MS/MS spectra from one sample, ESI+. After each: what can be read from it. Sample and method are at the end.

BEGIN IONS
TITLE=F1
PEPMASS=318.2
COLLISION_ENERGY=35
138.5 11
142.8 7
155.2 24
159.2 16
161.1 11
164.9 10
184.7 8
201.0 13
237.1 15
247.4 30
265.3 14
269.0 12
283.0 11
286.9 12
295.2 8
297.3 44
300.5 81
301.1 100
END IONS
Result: Best ion formula, uncertain: C15H28NO6+. The call may need more than this one scan. RT = 59.0 min

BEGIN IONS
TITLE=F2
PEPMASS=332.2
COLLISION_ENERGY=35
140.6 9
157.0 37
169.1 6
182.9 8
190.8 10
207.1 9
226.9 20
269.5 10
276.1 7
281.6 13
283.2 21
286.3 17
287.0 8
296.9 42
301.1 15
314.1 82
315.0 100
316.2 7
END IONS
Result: Best ion formula, uncertain: C16H30NO6+. The call may need more than this one scan. RT = 54.2 min

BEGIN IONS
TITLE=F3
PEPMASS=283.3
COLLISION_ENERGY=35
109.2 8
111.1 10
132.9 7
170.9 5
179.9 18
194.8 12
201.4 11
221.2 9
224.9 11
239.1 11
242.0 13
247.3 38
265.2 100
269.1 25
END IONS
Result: Best ion formula, uncertain: C18H35O2+. The call may need more than this one scan. RT = 52.7 min

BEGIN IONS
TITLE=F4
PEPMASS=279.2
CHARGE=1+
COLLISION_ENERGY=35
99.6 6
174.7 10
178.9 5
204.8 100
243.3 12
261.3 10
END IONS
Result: Best ion formula, uncertain: C16H23O4+. The call may need more than this one scan. RT = 55.2 min

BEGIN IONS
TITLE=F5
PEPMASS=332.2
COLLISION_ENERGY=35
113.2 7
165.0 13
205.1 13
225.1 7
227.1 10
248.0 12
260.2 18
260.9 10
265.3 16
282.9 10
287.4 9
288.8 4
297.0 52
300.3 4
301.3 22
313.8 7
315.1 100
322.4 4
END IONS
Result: Best ion formula, uncertain: C16H30NO6+. The call may need more than this one scan. RT = 58.0 min

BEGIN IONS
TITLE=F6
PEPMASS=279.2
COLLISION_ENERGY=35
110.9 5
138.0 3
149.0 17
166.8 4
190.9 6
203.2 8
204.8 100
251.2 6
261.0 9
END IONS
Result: Best ion formula, uncertain: C16H23O4+. The call may need more than this one scan. RT = 51.9 min

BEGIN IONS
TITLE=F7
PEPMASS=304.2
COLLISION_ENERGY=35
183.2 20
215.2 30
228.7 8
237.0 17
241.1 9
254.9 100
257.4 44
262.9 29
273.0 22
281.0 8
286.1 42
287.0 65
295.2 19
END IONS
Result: Best ion formula, uncertain: C15H30NO5+. The call may need more than this one scan. RT = 56.7 min

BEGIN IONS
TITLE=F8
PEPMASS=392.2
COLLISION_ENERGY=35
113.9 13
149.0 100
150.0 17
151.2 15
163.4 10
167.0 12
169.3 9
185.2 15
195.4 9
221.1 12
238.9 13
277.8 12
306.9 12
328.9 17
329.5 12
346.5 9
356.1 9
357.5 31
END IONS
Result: Best ion formula, uncertain: C18H34NO8+. The call may need more than this one scan. The spectrum may be mixed. RT = 54.8 min

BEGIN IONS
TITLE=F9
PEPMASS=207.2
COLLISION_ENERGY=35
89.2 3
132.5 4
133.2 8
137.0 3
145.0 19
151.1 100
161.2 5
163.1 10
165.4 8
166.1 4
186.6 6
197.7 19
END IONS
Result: Tentatively Triethylene glycol monobutyl ether, CCCCOCCOCCOCCO (C10H22O4, [M+H]+). The call may need more than this one scan. The spectrum may be mixed. RT = 53.9 min.
Ranked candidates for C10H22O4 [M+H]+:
52% Triethylene glycol monobutyl ether, CCCCOCCOCCOCCO
48% other

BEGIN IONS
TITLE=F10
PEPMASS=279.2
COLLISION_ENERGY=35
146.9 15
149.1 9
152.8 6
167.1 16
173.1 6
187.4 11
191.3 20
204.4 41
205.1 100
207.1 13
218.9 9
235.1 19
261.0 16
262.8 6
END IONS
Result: Best ion formula, uncertain: C16H23O4+. The call may need more than this one scan. RT = 57.2 min

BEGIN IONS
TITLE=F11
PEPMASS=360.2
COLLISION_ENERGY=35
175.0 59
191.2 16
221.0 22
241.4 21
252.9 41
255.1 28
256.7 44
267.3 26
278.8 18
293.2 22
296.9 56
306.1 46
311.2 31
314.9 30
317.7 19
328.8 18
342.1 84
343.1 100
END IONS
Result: Best ion formula, uncertain: C18H34NO6+. The call may need more than this one scan. RT = 55.6 min

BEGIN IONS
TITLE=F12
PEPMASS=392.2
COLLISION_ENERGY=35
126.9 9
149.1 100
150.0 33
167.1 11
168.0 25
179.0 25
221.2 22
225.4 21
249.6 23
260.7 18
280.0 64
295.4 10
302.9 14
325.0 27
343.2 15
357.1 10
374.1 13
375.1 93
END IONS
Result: Best ion formula, uncertain: C18H34NO8+. The call may need more than this one scan. The spectrum may be mixed. RT = 57.9 min

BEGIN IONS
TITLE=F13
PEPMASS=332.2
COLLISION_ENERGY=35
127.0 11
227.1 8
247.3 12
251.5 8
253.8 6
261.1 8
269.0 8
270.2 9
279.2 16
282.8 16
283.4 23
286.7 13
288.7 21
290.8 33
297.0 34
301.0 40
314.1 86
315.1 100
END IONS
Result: Best ion formula, uncertain: C16H30NO6+. The call may need more than this one scan. RT = 59.2 min

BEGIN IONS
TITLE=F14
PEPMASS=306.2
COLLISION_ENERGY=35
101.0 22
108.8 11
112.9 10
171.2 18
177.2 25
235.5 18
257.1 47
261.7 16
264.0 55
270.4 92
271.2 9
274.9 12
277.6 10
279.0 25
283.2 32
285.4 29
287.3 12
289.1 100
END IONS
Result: Best ion formula, uncertain: C14H28NO6+. The call may need more than this one scan. RT = 59.9 min

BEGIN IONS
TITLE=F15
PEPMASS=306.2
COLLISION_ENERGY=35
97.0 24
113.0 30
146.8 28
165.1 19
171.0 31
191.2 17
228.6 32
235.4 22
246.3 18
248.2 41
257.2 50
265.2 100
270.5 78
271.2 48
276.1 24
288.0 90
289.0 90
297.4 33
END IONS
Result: Best ion formula, uncertain: C14H28NO6+. The call may need more than this one scan. RT = 58.6 min

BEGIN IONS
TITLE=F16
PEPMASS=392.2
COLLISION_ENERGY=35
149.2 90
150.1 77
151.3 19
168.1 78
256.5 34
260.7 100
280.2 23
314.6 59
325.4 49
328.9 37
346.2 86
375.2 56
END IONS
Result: Best ion formula, uncertain: C18H34NO8+. The call may need more than this one scan. The spectrum may be mixed. RT = 57.0 min

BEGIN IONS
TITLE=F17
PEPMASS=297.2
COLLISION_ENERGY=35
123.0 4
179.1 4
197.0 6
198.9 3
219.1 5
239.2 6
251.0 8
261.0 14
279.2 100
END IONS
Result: Best ion formula, uncertain: C18H33O3+. The call may need more than this one scan. RT = 60.0 min

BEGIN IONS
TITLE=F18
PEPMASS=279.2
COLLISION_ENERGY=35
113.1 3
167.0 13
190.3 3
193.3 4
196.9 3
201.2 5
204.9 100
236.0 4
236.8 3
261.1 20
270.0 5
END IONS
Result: Best ion formula, uncertain: C16H23O4+. The call may need more than this one scan. The spectrum may be mixed. RT = 56.3 min

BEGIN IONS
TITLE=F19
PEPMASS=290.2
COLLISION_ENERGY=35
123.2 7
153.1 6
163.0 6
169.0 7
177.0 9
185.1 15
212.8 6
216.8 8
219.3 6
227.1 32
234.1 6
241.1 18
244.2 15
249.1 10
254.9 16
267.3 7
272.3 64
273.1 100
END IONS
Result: Best ion formula, uncertain: C14H28NO5+. The call may need more than this one scan. RT = 57.6 min

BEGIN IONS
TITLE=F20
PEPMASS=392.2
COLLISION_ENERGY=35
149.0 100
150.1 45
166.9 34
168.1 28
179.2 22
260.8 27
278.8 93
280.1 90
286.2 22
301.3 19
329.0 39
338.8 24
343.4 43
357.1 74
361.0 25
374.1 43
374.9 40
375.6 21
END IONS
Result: Best ion formula, uncertain: C18H34NO8+. The call may need more than this one scan. The spectrum may be mixed. RT = 59.4 min

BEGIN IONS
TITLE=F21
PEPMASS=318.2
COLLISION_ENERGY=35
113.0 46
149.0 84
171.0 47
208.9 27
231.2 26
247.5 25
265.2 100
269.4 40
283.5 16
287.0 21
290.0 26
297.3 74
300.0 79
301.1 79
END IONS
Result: Best ion formula, uncertain: C15H28NO6+. The call may need more than this one scan. The spectrum may be mixed. RT = 54.3 min

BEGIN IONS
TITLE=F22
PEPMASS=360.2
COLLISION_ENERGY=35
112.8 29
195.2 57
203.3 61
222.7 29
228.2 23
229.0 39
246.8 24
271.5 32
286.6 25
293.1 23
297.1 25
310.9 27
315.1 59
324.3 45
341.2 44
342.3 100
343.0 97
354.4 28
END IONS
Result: Best ion formula, uncertain: C18H34NO6+. The call may need more than this one scan. RT = 57.1 min

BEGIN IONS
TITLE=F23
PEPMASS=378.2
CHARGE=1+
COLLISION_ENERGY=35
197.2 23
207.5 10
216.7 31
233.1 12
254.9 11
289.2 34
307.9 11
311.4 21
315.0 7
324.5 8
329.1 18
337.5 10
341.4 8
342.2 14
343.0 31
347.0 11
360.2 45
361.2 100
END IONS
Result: Best ion formula, uncertain: C18H36NO7+. The call may need more than this one scan. RT = 57.7 min

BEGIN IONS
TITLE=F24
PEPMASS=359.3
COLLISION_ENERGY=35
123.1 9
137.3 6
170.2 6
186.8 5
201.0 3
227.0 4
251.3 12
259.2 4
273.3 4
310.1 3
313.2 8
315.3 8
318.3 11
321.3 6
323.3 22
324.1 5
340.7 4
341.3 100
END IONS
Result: Best ion formula, uncertain: C23H35O3+. The call may need more than this one scan. RT = 59.8 min

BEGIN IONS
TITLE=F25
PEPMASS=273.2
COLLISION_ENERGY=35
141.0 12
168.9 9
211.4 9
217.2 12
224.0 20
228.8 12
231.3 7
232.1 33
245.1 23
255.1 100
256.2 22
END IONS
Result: Best ion formula, uncertain: C14H25O5+. The call may need more than this one scan. RT = 56.7 min

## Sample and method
Acquired on: LTQ-FT (Thermo Fisher Scientific)
Sample: a blank or control run
Dataset: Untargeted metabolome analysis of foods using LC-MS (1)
